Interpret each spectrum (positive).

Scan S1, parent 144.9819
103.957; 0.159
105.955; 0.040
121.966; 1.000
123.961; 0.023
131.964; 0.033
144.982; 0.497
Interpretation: Reads as inorganic or metal-containing ion. (p = 0.80). RT = 9.9 min

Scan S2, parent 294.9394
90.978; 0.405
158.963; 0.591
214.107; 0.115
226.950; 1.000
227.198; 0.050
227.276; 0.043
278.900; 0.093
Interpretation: Probably not a sample metabolite as such: salt cluster ion, C4O4F6Na3+. (p = 0.97). RT = 9.9 min

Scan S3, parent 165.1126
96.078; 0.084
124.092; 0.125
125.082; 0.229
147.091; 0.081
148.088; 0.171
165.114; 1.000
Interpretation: Ion formula probably C8H13N4+. (p = 0.67). RT = 9.9 min.
Peaks:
165.114 = C8H13N4+ precursor
148.088 = C8H10N3+
125.082 = C5H9N4+
Structure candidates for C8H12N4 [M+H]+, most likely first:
N'-(1-cyclopropylpyrazol-3-yl)ethanimidamide, CC(N)=Nc1ccn(C2CC2)n1, p=14%
not listed, p=86%

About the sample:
Species: Homo sapiens
MS platform: maXis
Study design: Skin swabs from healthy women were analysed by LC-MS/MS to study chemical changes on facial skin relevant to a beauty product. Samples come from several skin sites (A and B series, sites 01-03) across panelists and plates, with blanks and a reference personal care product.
Run details: material: facial skin swab; method: C18 reverse phase, ESI positive, maXis; extract: ethanol-water 1:1; clinical group: healthy
Study: Shiseido skin samples
Keywords: skin, beauty products
MassIVE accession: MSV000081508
